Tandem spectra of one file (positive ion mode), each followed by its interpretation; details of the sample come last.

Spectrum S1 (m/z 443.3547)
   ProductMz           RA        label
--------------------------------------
     57.0705            7      C4H9+
     69.0702            6      C5H9+
     71.0858            5     C5H11+
     81.0701           11      C6H9+
     83.0858            5     C6H11+
     90.9767            5
     95.0856           10     C7H11+
     97.1013            6     C7H13+
    107.0855            4     C8H11+
    109.1013            8     C8H13+
    123.1170            4     C9H15+
    127.0753            4   C7H11O2+
    133.1014            6    C10H13+
    147.1170            5    C11H15+
    173.0967            4   C12H13O+
    183.1170            5    C14H15+
    407.3317            4 C29H43O+ (loss of 2 H2O)
    443.3525          100 C29H47O3+ (precursor)
Call: Best ion formula, uncertain: C29H47O3+. This scan alone may not settle the call. Confidence 0.82. Retention time: 5.0 min.

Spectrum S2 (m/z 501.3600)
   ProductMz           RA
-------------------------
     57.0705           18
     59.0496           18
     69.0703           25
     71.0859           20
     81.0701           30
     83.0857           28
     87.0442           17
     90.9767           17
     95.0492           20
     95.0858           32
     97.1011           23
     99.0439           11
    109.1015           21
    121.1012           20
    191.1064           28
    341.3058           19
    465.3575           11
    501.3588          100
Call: Low-mass fragments fit 109.1015 C8H13+, 97.1011 C7H13+, 95.0858 C7H11+, 87.0442 C4H7O2+, 83.0857 C6H11+, 81.0701 C6H9+, 71.0859 C5H11+, 69.0703 C5H9+, 59.0496 C3H7O+, 57.0705 C4H9+. Formula candidates: C28H53O5S+ (score 0.32, explains 95%); C31H49O5+ (score 0.17, explains 95%). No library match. Retention time: 5.2 min.

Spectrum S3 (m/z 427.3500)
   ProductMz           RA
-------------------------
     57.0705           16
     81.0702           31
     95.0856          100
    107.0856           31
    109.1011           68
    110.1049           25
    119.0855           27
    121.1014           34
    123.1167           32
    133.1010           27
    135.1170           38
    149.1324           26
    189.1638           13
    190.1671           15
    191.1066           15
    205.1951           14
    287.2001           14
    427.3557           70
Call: Low-mass fragments fit 149.1324 C11H17+, 135.1170 C10H15+, 133.1010 C10H13+, 123.1167 C9H15+, 119.0855 C9H11+, 109.1011 C8H13+, 107.0856 C8H11+, 95.0856 C7H11+, 81.0702 C6H9+, 57.0705 C4H9+. No formula scored well. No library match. Retention time: 5.7 min.

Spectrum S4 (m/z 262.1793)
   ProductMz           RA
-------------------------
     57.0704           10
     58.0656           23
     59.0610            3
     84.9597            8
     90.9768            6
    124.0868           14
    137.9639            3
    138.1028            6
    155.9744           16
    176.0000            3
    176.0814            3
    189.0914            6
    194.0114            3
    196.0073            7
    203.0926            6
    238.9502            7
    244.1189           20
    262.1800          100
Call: Ion formula C16H24NO2+; adduct and structure open. This scan alone may not settle the call. Retention time: 7.7 min.

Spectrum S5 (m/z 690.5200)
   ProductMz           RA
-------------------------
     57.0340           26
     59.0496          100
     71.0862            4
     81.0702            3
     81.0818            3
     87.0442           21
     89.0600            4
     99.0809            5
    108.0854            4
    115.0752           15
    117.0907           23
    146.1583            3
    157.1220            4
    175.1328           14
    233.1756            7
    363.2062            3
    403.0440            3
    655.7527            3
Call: Low-mass fragments fit 99.0809 C6H11O+, 87.0442 C4H7O2+, 59.0496 C3H7O+, 57.0340 C3H5O+. Formula candidates: C41H73NO5P+ (score 0.10, explains 84%). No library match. Retention time: 6.0 min.

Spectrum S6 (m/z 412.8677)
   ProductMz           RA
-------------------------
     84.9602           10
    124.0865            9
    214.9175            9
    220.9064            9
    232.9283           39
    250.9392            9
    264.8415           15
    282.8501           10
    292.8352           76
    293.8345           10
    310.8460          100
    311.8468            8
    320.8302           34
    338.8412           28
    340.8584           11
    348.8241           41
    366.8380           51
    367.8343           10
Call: Reads as inorganic or metal-containing ion. Confidence 0.80. Retention time: 7.8 min.

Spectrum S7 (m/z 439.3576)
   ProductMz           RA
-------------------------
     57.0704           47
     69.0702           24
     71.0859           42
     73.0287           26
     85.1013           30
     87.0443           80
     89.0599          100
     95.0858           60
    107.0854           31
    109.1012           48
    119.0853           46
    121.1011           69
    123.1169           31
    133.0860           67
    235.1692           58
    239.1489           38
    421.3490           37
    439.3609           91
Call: Neutral losses: H2O to 421.3490. Low-mass fragments fit 123.1169 C9H15+, 119.0853 C9H11+, 109.1012 C8H13+, 107.0854 C8H11+, 95.0858 C7H11+, 89.0599 C4H9O2+, 87.0443 C4H7O2+, 85.1013 C6H13+, 73.0287 C3H5O2+, 71.0859 C5H11+, 69.0702 C5H9+, 57.0704 C4H9+. Often a marker: 89.0599 (polyethylene glycol unit); isomers are possible. No formula scored well. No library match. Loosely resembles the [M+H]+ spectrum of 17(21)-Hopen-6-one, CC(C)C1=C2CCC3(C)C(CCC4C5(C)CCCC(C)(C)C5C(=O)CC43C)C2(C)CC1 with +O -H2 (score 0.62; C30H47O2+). Retention time: 5.5 min.

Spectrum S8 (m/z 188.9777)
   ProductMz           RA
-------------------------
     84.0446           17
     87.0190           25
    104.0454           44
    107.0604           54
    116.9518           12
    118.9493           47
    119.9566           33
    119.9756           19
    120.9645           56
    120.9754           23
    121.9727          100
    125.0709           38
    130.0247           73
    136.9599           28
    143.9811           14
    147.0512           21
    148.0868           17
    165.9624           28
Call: Reads as inorganic or metal-containing ion. This scan alone may not settle the call. Confidence 0.76. Retention time: 6.3 min.

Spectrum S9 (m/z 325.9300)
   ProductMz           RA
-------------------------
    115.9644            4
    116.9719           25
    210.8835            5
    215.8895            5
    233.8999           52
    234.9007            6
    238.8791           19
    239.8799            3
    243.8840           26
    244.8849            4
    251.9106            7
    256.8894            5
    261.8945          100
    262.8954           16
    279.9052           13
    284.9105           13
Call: Reads as inorganic or metal-containing ion. Confidence 0.80. Retention time: 5.9 min.

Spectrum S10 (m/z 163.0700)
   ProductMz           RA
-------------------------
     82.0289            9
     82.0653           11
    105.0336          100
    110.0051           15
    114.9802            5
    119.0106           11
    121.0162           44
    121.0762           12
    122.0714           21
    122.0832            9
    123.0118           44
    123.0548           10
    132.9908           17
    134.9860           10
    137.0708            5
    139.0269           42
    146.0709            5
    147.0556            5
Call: No formula scored well. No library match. Retention time: 6.1 min.

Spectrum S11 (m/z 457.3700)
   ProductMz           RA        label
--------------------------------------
     57.0704           38      C4H9+
     71.0859           41     C5H11+
     81.0700           15      C6H9+
     83.0857            9     C6H11+
     85.1014           28     C6H13+
     89.0598           55
     93.0701           11      C7H9+
     95.0855           20     C7H11+
    109.1012           13     C8H13+
    121.0648           70     C8H9O+
    122.0684            9
    133.0858           31
    139.0757            9   C8H11O2+
    165.0912           45  C10H13O2+
    209.1187           15
    271.1537          100
    272.1559           18
    439.3516           10
Call: Best ion formula, uncertain: C30H49O3+. This scan alone may not settle the call. Confidence 0.75. Retention time: 5.1 min.

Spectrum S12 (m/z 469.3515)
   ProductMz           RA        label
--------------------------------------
     55.0548           18      C4H7+
     57.0704           41      C4H9+
     67.0546           15      C5H7+
     69.0702           21      C5H9+
     71.0859           38     C5H11+
     81.0701           30      C6H9+
     83.0857          100     C6H11+
     85.1014           23     C6H13+
     89.0598           15
     93.0702           19      C7H9+
     95.0857           57     C7H11+
    109.1014           26     C8H13+
    111.0807           44    C7H11O+
    157.0862           18   C8H13O3+
    175.0966           46   C8H15O4+
    213.1122           15  C11H17O4+
    401.3001           14
    469.3541           48 C27H49O6+ (precursor)
Call: Best ion formula, uncertain: C27H49O6+. Confidence 0.88. Retention time: 5.3 min.

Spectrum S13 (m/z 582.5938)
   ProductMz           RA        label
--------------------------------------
     81.0702            4
     89.0600            4
    281.2947           38  C18H37N2+
    282.2780          100  C18H36NO+
    283.2825           19
    299.3049           28 C18H39N2O+
    300.3080            5
    537.5350           19 C34H69N2O2+ (loss of C2H7N)
    538.5406            7
Call: Best ion formula, uncertain: C36H76N3O2+. Confidence 0.58. Retention time: 5.4 min.
Ranked candidates for C36H72N2O2 [M+NH4]+: N-[2-(hexadecanoylamino)ethyl]octadecanamide, CCCCCCCCCCCCCCCCCC(=O)NCCNC(=O)CCCCCCCCCCCCCCC 16%; other 84%

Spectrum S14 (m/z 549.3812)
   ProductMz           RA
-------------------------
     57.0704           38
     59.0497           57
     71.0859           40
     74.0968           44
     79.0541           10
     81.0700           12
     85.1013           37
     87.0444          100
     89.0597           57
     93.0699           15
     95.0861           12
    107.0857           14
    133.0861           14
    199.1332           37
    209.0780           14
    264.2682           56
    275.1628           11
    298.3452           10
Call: Low-mass fragments fit 133.0861 C6H13O3+, 107.0857 C8H11+, 95.0861 C7H11+, 93.0699 C7H9+, 89.0597 C4H9O2+, 87.0444 C4H7O2+, 85.1013 C6H13+, 81.0700 C6H9+, 79.0541 C6H7+, 74.0968 C4H12N+, 71.0859 C5H11+, 59.0497 C3H7O+, 57.0704 C4H9+. Often a marker: 89.0597 (polyethylene glycol unit); isomers are possible. No formula scored well. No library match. Retention time: 5.6 min.

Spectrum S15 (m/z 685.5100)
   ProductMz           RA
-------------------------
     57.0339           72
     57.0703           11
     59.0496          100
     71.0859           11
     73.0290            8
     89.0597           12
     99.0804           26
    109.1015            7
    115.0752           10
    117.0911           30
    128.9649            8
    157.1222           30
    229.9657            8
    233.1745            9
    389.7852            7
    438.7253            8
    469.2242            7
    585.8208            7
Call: Low-mass fragments fit 109.1015 C8H13+, 89.0597 C4H9O2+, 73.0290 C3H5O2+, 71.0859 C5H11+, 59.0496 C3H7O+, 57.0703 C4H9+, 57.0339 C3H5O+. Formula candidates: C35H73O12+ (score 0.19, explains 72%). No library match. Retention time: 6.0 min.

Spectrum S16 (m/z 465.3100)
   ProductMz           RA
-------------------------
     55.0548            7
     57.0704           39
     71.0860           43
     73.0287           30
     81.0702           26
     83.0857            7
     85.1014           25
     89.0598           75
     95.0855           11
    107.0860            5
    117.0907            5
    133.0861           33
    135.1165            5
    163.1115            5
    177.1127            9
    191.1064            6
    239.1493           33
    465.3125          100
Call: Low-mass fragments fit 135.1165 C10H15+, 133.0861 C6H13O3+, 107.0860 C8H11+, 95.0855 C7H11+, 89.0598 C4H9O2+, 85.1014 C6H13+, 83.0857 C6H11+, 81.0702 C6H9+, 73.0287 C3H5O2+, 71.0860 C5H11+, 57.0704 C4H9+, 55.0548 C4H7+. Often a marker: 133.0861 (polyethylene glycol unit), 89.0598 (polyethylene glycol unit); isomers are possible. No formula scored well. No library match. Retention time: 5.3 min.

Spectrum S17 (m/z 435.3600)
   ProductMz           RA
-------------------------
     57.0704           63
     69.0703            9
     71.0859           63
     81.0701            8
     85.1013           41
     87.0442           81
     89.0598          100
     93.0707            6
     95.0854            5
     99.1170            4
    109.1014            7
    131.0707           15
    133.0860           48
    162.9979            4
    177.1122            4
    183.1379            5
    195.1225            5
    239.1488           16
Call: Low-mass fragments fit 131.0707 C6H11O3+, 109.1014 C8H13+, 93.0707 C7H9+, 89.0598 C4H9O2+, 87.0442 C4H7O2+, 85.1013 C6H13+, 81.0701 C6H9+, 71.0859 C5H11+, 69.0703 C5H9+, 57.0704 C4H9+. Often a marker: 89.0598 (polyethylene glycol unit); isomers are possible. No formula scored well. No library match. Retention time: 5.0 min.

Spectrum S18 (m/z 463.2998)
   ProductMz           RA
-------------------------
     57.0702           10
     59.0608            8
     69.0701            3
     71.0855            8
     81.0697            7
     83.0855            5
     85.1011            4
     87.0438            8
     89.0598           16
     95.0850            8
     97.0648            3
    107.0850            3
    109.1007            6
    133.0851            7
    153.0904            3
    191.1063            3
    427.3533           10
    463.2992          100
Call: Low-mass fragments fit 109.1007 C8H13+, 107.0850 C8H11+, 95.0850 C7H11+, 89.0598 C4H9O2+, 87.0438 C4H7O2+, 85.1011 C6H13+, 83.0855 C6H11+, 81.0697 C6H9+, 71.0855 C5H11+, 69.0701 C5H9+, 59.0608 C2H7N2+, 57.0702 C4H9+. Often a marker: 89.0598 (polyethylene glycol unit); isomers are possible. No formula scored well. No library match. Retention time: 5.0 min.

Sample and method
Source: Homo sapiens
Acquired on: Q Exactive
Extract: ethanol-water (9:1)
Time: day 5
Material: arm skin swab
Method: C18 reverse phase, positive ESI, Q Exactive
